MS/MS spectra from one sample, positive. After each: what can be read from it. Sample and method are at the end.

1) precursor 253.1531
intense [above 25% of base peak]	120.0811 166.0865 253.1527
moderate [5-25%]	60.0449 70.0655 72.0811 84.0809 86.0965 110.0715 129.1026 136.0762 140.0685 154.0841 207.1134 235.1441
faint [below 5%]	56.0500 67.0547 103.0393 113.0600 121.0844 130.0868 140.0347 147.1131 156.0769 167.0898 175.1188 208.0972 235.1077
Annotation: Ion formula probably C11H22N2NaO3+. Estimated probability 0.72. Retention 1.2 min.
Peaks: 56.0500 C3H6N+ | 60.0449 C2H6NO+ | 67.0547 C5H7+ | 70.0655 C4H8N+ | 72.0811 C4H10N+ | 84.0809 C5H10N+ | 86.0965 C5H12N+ | 103.0393 C4H7O3+ | 113.0600 C6H9O2+ | 120.0811 C8H10N+ | 129.1026 C6H13N2O+ | 130.0868 C6H12NO2+ | 136.0762 C8H10NO+ | 140.0685 C5H11NNaO2+ | 147.1131 C6H15N2O2+ | 154.0841 C6H13NNaO2+ loss of C5H9NO | 166.0865 C9H12NO2+ loss of C2H10NNaO | 253.1527 C11H22N2NaO3+ (precursor)

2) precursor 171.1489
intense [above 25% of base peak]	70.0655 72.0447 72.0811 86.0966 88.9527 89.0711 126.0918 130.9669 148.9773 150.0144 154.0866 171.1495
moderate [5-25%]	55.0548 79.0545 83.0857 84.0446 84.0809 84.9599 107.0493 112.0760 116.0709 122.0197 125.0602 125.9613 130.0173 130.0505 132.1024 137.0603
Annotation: Ion C9H19N2O+, likely [M+H]+ of C9H18N2O; structure open. A better scan would help confirm this. Estimated probability 0.71. Retention 1.2 min.
Peaks: 55.0548 C4H7+ | 70.0655 C4H8N+ | 72.0447 C3H6NO+ loss of C6H13N | 72.0811 C4H10N+ loss of C5H9NO | 79.0545 C6H7+ loss of C3H12N2O | 83.0857 C6H11+ loss of C3H8N2O | 84.0446 C4H6NO+ loss of C5H13N | 84.0809 C5H10N+ loss of C4H9NO | 86.0966 C5H12N+ loss of C4H7NO | 89.0711 C3H9N2O+ loss of C6H10 | 112.0760 C6H10NO+ loss of C3H9N | 126.0918 C7H12NO+ loss of C2H7N | 171.1495 C9H19N2O+ (precursor)

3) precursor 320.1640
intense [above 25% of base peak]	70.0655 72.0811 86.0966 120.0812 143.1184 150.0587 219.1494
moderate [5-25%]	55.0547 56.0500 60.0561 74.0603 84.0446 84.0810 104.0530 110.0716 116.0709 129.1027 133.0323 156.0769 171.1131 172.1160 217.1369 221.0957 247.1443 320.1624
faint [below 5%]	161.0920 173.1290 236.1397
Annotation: Ion C13H26N3O4S+, likely [M+H]+ of C13H25N3O4S; structure open. Estimated probability 1.00. Retention 1.2 min.
Peaks: 55.0547 C4H7+ | 56.0500 C3H6N+ | 70.0655 C4H8N+ | 72.0811 C4H10N+ | 74.0603 C3H8NO+ | 84.0446 C4H6NO+ | 84.0810 C5H10N+ | 86.0966 C5H12N+ | 104.0530 C4H10NS+ | 110.0716 C5H8N3+ | 116.0709 C5H10NO2+ | 120.0812 C8H10N+ | 129.1027 C6H13N2O+ | 133.0323 C5H9O2S+ | 143.1184 C7H15N2O+ | 150.0587 C5H12NO2S+ | 156.0769 C6H10N3O2+ | 161.0920 C6H13N2O3+ | 171.1131 C8H15N2O2+ | 173.1290 C8H17N2O2+ | 217.1369 C10H21N2OS+ | 219.1494 C13H19N2O+ | 221.0957 C8H17N2O3S+ loss of C5H9NO | 236.1397 C12H18N3O2+ loss of CH8O2S | 320.1624 C13H26N3O4S+ (precursor)
Ranked candidates for C13H25N3O4S [M+H]+: Val-Ala-Met, CSCCC(NC(=O)C(C)NC(=O)C(N)C(C)C)C(=O)O 0.28 | not listed 0.72

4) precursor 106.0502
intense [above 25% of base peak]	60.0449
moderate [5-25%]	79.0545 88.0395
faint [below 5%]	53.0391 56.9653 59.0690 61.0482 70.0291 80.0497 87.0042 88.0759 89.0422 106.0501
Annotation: [M+H]+ of C3H7NO3, probably SERINE, NC(CO)C(=O)O. Estimated probability 0.85. Retention 1.2 min.
Peaks: 60.0449 C2H6NO+ loss of CH2O2 | 88.0395 C3H6NO2+ loss of H2O | 106.0501 C3H8NO3+ (precursor)
Ranked candidates for C3H7NO3 [M+H]+: SERINE, NC(CO)C(=O)O 0.85 | not listed 0.15

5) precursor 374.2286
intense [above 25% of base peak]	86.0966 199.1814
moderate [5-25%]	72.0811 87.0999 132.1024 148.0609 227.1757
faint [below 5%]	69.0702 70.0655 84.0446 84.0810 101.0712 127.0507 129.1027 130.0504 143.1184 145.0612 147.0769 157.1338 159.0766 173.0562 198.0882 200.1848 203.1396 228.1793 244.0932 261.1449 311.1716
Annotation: [M+H]+ of C17H31N3O6; a weak lead is Ile-Ile-Glu, CCC(C)C(N)C(=O)NC(C(=O)NC(CCC(=O)O)C(=O)O)C(C)CC or something close to it. Estimated probability 0.51. Retention 1.2 min.
Peaks: 72.0811 C4H10N+ | 86.0966 C5H12N+ | 127.0507 C5H7N2O2+ | 132.1024 C6H14NO2+ | 148.0609 C5H10NO4+ | 199.1814 C11H23N2O+ | 203.1396 C9H19N2O3+ | 227.1757 C12H23N2O2+ | 261.1449 C11H21N2O5+
Ranked candidates for C17H31N3O6 [M+H]+: Ile-Ile-Glu, CCC(C)C(N)C(=O)NC(C(=O)NC(CCC(=O)O)C(=O)O)C(C)CC 0.16 | Leu-Leu-Glu, CC(C)CC(N)C(=O)NC(CC(C)C)C(=O)NC(CCC(=O)O)C(=O)O 0.10 | Ile-Leu-Glu, CCC(C)C(N)C(=O)NC(CC(C)C)C(=O)NC(CCC(=O)O)C(=O)O 0.07 | Leu-Ile-Glu, CCC(C)C(NC(=O)C(N)CC(C)C)C(=O)NC(CCC(=O)O)C(=O)O 0.05 | not listed 0.62

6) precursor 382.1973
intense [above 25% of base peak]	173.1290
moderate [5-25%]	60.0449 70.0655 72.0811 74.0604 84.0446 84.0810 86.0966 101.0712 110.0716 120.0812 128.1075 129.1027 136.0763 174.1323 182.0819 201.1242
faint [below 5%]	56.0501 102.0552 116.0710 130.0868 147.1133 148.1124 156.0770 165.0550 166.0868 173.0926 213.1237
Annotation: Ion C18H28N3O6+, likely [M+H]+ of C18H27N3O6; structure open. Class: Polypeptides. Estimated probability 0.96. Retention 1.2 min.
Peaks: 60.0449 C2H6NO+ | 70.0655 C4H8N+ | 72.0811 C4H10N+ | 74.0604 C3H8NO+ | 84.0446 C4H6NO+ | 84.0810 C5H10N+ | 86.0966 C5H12N+ | 101.0712 C4H9N2O+ | 110.0716 C5H8N3+ | 120.0812 C8H10N+ | 128.1075 C7H14NO+ | 129.1027 C6H13N2O+ | 136.0763 C8H10NO+ | 148.1124 C10H14N+ | 173.0926 C7H13N2O3+ | 173.1290 C8H17N2O2+ | 182.0819 C9H12NO3+ | 201.1242 C9H17N2O3+
Ranked candidates for C18H27N3O6 [M+H]+: Ser-Leu-Tyr, CC(C)CC(NC(=O)C(N)CO)C(=O)NC(Cc1ccc(O)cc1)C(=O)O 0.30 | Ser-Ile-Tyr, CCC(C)C(NC(=O)C(N)CO)C(=O)NC(Cc1ccc(O)cc1)C(=O)O 0.12 | not listed 0.58

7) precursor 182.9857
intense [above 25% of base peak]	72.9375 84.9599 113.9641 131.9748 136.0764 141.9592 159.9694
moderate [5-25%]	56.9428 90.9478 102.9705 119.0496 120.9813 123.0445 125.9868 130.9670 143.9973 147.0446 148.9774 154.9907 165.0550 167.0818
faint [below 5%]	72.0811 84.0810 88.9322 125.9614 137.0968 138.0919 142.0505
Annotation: Likely inorganic or metal-containing ion. Estimated probability 0.80. Retention 1.2 min.

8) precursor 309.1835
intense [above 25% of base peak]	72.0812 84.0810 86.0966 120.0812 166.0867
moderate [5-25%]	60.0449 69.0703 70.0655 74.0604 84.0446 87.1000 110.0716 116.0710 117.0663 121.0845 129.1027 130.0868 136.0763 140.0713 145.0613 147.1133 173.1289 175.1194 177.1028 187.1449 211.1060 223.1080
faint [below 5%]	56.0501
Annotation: Low-mass fragments fit 173.1289 C8H17N2O2+, 147.1133 C6H15N2O2+, 140.0713 C7H10NO2+, 136.0763 C8H10NO+, 130.0868 C6H12NO2+, 129.1027 C6H13N2O+, 120.0812 C8H10N+, 117.0663 C4H9N2O2+, 116.0710 C5H10NO2+, 110.0716 C5H8N3+, 86.0966 C5H12N+, 84.0810 C5H10N+, 84.0446 C4H6NO+, 74.0604 C3H8NO+, 72.0812 C4H10N+, 70.0655 C4H8N+, 69.0703 C5H9+, 60.0449 C2H6NO+. Possible markers: 120.0812 (phenylalanine immonium), 86.0966 (leucine or isoleucine immonium), 84.0810 (lysine or pipecolate immonium). No confident formula. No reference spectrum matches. Retention 1.2 min.

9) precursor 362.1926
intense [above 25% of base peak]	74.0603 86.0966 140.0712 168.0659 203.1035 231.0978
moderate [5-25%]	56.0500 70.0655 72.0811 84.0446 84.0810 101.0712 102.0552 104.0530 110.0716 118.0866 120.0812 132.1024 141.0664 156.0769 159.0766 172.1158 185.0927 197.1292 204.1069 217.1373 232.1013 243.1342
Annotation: [M+H]+ of C15H27N3O7; a weak lead is Thr-Glu-Ile, CCC(C)C(NC(=O)C(CCC(=O)O)NC(=O)C(N)C(C)O)C(=O)O or something close to it. Estimated probability 0.51. Retention 1.3 min.
Peaks: 56.0500 C3H6N+ | 70.0655 C4H8N+ | 72.0811 C4H10N+ | 74.0603 C3H8NO+ | 84.0446 C4H6NO+ | 84.0810 C5H10N+ | 86.0966 C5H12N+ | 101.0712 C4H9N2O+ | 102.0552 C4H8NO2+ | 110.0716 C5H8N3+ | 118.0866 C5H12NO2+ | 120.0812 C8H10N+ | 132.1024 C6H14NO2+ | 140.0712 C7H10NO2+ | 141.0664 C6H9N2O2+ | 156.0769 C6H10N3O2+ | 159.0766 C6H11N2O3+ | 168.0659 C8H10NO3+ | 185.0927 C8H13N2O3+ | 197.1292 C10H17N2O2+ | 203.1035 C8H15N2O4+ | 231.0978 C9H15N2O5+ | 243.1342 C11H19N2O4+
Ranked candidates for C15H27N3O7 [M+H]+: Thr-Glu-Leu, CC(C)CC(NC(=O)C(CCC(=O)O)NC(=O)C(N)C(C)O)C(=O)O 0.25 | Thr-Glu-Ile, CCC(C)C(NC(=O)C(CCC(=O)O)NC(=O)C(N)C(C)O)C(=O)O 0.09 | not listed 0.66

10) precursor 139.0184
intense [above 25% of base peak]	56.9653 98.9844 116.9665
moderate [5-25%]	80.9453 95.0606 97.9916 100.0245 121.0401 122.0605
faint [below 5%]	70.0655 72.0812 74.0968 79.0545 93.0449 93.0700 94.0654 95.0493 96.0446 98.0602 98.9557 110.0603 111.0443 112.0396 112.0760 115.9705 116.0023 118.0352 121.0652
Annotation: Probably not a sample metabolite as such: calcium adduct ion, CaC4H7N2O+. Estimated probability 0.55. Retention 1.3 min.

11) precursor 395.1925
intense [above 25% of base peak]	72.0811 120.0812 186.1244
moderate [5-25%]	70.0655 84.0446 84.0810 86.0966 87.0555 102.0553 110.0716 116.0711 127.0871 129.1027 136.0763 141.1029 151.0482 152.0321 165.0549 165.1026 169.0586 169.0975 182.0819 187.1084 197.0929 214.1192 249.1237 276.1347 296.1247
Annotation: Ion C18H27N4O6+, likely [M+H]+ of C18H26N4O6; structure open. A better scan would help confirm this. Estimated probability 0.74. Retention 1.3 min.
Peaks: 70.0655 C4H8N+ | 72.0811 C4H10N+ | 84.0446 C4H6NO+ | 84.0810 C5H10N+ | 86.0966 C5H12N+ | 87.0555 C3H7N2O+ | 102.0553 C4H8NO2+ | 110.0716 C5H8N3+ | 116.0711 C5H10NO2+ | 120.0812 C8H10N+ | 127.0871 C6H11N2O+ | 129.1027 C6H13N2O+ | 136.0763 C8H10NO+ | 141.1029 C7H13N2O+ | 165.0549 C9H9O3+ | 165.1026 C9H13N2O+ | 169.0975 C8H13N2O2+ | 182.0819 C9H12NO3+ | 186.1244 C8H16N3O2+ | 187.1084 C8H15N2O3+ | 197.0929 C9H13N2O3+ | 214.1192 C9H16N3O3+ | 249.1237 C13H17N2O3+ | 276.1347 C14H18N3O3+ | 296.1247 C13H18N3O5+ loss of C5H9NO
Ranked candidates for C18H26N4O6 [M+H]+: Val-Asn-Tyr, CC(C)C(N)C(=O)NC(CC(N)=O)C(=O)NC(Cc1ccc(O)cc1)C(=O)O 0.23 | not listed 0.77

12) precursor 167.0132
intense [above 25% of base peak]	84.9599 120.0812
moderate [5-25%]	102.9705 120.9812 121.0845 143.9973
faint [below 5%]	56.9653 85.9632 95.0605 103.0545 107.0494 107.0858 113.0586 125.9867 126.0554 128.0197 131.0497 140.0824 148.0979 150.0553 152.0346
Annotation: Probably not a sample metabolite as such: calcium adduct ion, CaC5H7N2O2+. Estimated probability 0.86. Retention 1.3 min.

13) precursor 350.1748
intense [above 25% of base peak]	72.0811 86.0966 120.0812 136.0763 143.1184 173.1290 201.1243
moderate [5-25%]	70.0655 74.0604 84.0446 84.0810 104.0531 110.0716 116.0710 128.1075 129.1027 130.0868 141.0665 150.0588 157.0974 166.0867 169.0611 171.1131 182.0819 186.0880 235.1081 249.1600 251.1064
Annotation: [M+H]+ of C14H27N3O5S; a weak lead is Val-Thr-Met, CSCCC(NC(=O)C(NC(=O)C(N)C(C)C)C(C)O)C(=O)O or something close to it. Estimated probability 0.52. Retention 1.3 min.
Peaks: 70.0655 C4H8N+ | 72.0811 C4H10N+ | 74.0604 C3H8NO+ | 84.0446 C4H6NO+ | 84.0810 C5H10N+ | 86.0966 C5H12N+ | 104.0531 C4H10NS+ | 110.0716 C5H8N3+ | 116.0710 C5H10NO2+ | 120.0812 C8H10N+ | 128.1075 C7H14NO+ | 129.1027 C6H13N2O+ | 130.0868 C6H12NO2+ | 136.0763 C8H10NO+ | 141.0665 C6H9N2O2+ | 143.1184 C7H15N2O+ | 150.0588 C5H12NO2S+ | 157.0974 C7H13N2O2+ | 166.0867 C9H12NO2+ | 169.0611 C7H9N2O3+ | 171.1131 C8H15N2O2+ | 173.1290 C8H17N2O2+ | 182.0819 C9H12NO3+ | 186.0880 C7H12N3O3+ | 201.1243 C9H17N2O3+ | 235.1081 C12H15N2O3+ | 249.1600 C14H21N2O2+ | 251.1064 C9H19N2O4S+ loss of C5H9NO
Ranked candidates for C14H27N3O5S [M+H]+: Val-Thr-Met, CSCCC(NC(=O)C(NC(=O)C(N)C(C)C)C(C)O)C(=O)O 0.39 | not listed 0.61

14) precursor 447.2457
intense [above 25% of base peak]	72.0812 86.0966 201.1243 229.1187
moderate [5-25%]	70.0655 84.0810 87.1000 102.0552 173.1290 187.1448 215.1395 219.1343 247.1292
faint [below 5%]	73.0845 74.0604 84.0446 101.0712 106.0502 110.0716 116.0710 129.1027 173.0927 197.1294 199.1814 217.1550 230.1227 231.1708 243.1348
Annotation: Ion C19H35N4O8+, likely [M+H]+ of C19H34N4O8; structure open. A better scan would help confirm this. Estimated probability 0.75. Retention 1.3 min.
Peaks: 70.0655 C4H8N+ | 72.0812 C4H10N+ | 74.0604 C3H8NO+ | 84.0446 C4H6NO+ | 84.0810 C5H10N+ | 86.0966 C5H12N+ | 101.0712 C4H9N2O+ | 102.0552 C4H8NO2+ | 106.0502 C3H8NO3+ | 116.0710 C5H10NO2+ | 173.0927 C7H13N2O3+ | 173.1290 C8H17N2O2+ | 187.1448 C9H19N2O2+ | 197.1294 C10H17N2O2+ | 201.1243 C9H17N2O3+ | 215.1395 C10H19N2O3+ | 219.1343 C9H19N2O4+ | 229.1187 C10H17N2O4+ | 231.1708 C11H23N2O3+ | 247.1292 C10H19N2O5+

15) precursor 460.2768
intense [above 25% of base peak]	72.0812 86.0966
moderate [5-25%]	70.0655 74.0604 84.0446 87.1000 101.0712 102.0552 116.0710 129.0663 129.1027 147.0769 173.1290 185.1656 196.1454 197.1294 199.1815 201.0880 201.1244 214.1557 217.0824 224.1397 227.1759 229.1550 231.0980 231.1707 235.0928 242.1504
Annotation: Ion C20H38N5O7+, likely [M+H]+ of C20H37N5O7; structure open. Estimated probability 0.89. Retention 1.3 min.
Peaks: 70.0655 C4H8N+ | 72.0812 C4H10N+ | 74.0604 C3H8NO+ | 84.0446 C4H6NO+ | 86.0966 C5H12N+ | 101.0712 C4H9N2O+ | 102.0552 C4H8NO2+ | 116.0710 C5H10NO2+ | 129.0663 C5H9N2O2+ | 129.1027 C6H13N2O+ | 147.0769 C5H11N2O3+ | 173.1290 C8H17N2O2+ | 185.1656 C10H21N2O+ | 196.1454 C10H18N3O+ | 197.1294 C10H17N2O2+ | 199.1815 C11H23N2O+ | 201.0880 C8H13N2O4+ | 201.1244 C9H17N2O3+ | 214.1557 C10H20N3O2+ | 217.0824 C8H13N2O5+ | 224.1397 C11H18N3O2+ | 227.1759 C12H23N2O2+ | 229.1550 C11H21N2O3+ | 231.0980 C9H15N2O5+ | 231.1707 C11H23N2O3+ | 235.0928 C8H15N2O6+ | 242.1504 C11H20N3O3+

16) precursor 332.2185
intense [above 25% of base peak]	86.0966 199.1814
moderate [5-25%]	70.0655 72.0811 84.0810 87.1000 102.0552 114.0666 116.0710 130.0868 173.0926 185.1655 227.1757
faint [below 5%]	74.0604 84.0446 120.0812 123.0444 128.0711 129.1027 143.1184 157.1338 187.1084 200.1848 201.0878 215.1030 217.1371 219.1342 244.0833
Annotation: [M+H]+ of C15H29N3O5; a weak lead is Leu-Ser-Ile, CCC(C)C(NC(=O)C(CO)NC(=O)C(N)CC(C)C)C(=O)O or something close to it. Estimated probability 0.52. Retention 1.3 min.
Peaks: 70.0655 C4H8N+ | 72.0811 C4H10N+ | 84.0810 C5H10N+ | 86.0966 C5H12N+ | 102.0552 C4H8NO2+ | 114.0666 C4H8N3O+ | 116.0710 C5H10NO2+ | 120.0812 C8H10N+ | 130.0868 C6H12NO2+ | 173.0926 C7H13N2O3+ | 185.1655 C10H21N2O+ | 199.1814 C11H23N2O+ | 201.0878 C8H13N2O4+ | 227.1757 C12H23N2O2+

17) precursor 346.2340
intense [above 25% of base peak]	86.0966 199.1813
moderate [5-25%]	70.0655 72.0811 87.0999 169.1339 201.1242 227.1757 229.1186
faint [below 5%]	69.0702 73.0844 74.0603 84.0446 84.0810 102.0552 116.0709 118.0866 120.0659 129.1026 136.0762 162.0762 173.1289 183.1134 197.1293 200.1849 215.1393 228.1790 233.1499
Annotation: [M+H]+ of C16H31N3O5; a weak lead is Leu-Leu-Thr, CC(C)CC(N)C(=O)NC(CC(C)C)C(=O)NC(C(=O)O)C(C)O or something close to it. Estimated probability 0.50. Retention 1.4 min.
Peaks: 70.0655 C4H8N+ | 72.0811 C4H10N+ | 86.0966 C5H12N+ | 169.1339 C9H17N2O+ | 199.1813 C11H23N2O+ | 201.1242 C9H17N2O3+ | 227.1757 C12H23N2O2+ | 229.1186 C10H17N2O4+

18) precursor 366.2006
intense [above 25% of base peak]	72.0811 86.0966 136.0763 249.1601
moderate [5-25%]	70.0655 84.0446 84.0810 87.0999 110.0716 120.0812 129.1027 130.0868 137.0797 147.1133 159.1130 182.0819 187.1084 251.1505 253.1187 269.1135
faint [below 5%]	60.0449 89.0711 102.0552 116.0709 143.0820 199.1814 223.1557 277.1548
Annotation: Low-mass fragments fit 159.1130 C7H15N2O2+, 147.1133 C6H15N2O2+, 136.0763 C8H10NO+, 130.0868 C6H12NO2+, 129.1027 C6H13N2O+, 120.0812 C8H10N+, 110.0716 C5H8N3+, 86.0966 C5H12N+, 84.0810 C5H10N+, 84.0446 C4H6NO+, 72.0811 C4H10N+, 70.0655 C4H8N+. Possible markers: 136.0763 (tyrosine immonium), 110.0716 (histidine immonium), 86.0966 (leucine or isoleucine immonium). No confident formula. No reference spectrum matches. Retention 1.4 min.

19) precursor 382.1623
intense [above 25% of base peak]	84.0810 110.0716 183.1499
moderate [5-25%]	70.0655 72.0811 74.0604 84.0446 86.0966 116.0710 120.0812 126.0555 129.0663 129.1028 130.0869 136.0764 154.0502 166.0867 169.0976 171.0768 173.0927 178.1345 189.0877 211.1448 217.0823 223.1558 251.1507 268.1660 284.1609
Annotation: Ion C17H24N3O7+, likely [M+H]+ of C17H23N3O7; structure open. A better scan would help confirm this. Estimated probability 0.90. Retention 1.5 min.
Peaks: 70.0655 C4H8N+ | 72.0811 C4H10N+ | 74.0604 C3H8NO+ | 84.0446 C4H6NO+ | 84.0810 C5H10N+ | 86.0966 C5H12N+ | 110.0716 C5H8N3+ | 116.0710 C5H10NO2+ | 120.0812 C8H10N+ | 126.0555 C6H8NO2+ | 129.0663 C5H9N2O2+ | 129.1028 C6H13N2O+ | 130.0869 C6H12NO2+ | 136.0764 C8H10NO+ | 154.0502 C7H8NO3+ | 166.0867 C9H12NO2+ | 169.0976 C8H13N2O2+ | 171.0768 C7H11N2O3+ | 173.0927 C7H13N2O3+ | 178.1345 C10H16N3+ | 183.1499 C10H19N2O+ | 189.0877 C7H13N2O4+ | 211.1448 C11H19N2O2+ | 217.0823 C8H13N2O5+ | 268.1660 C13H22N3O3+ | 284.1609 C13H22N3O4+ loss of C4H2O3
Ranked candidates for C17H23N3O7 [M+H]+: Asp-Thr-Phe, CC(O)C(NC(=O)C(N)CC(=O)O)C(=O)NC(Cc1ccccc1)C(=O)O 0.07 | Ser-Glu-Phe, NC(CO)C(=O)NC(CCC(=O)O)C(=O)NC(Cc1ccccc1)C(=O)O 0.06 | Glu-Ser-Phe, NC(CCC(=O)O)C(=O)NC(CO)C(=O)NC(Cc1ccccc1)C(=O)O 0.03 | not listed 0.84

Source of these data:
Sample origin: Mus musculus
Acquired on: Q-Exactive
Genotype: Apoe knockout
Material: feces
Title: ApoEKO IHC mousegut
MassIVE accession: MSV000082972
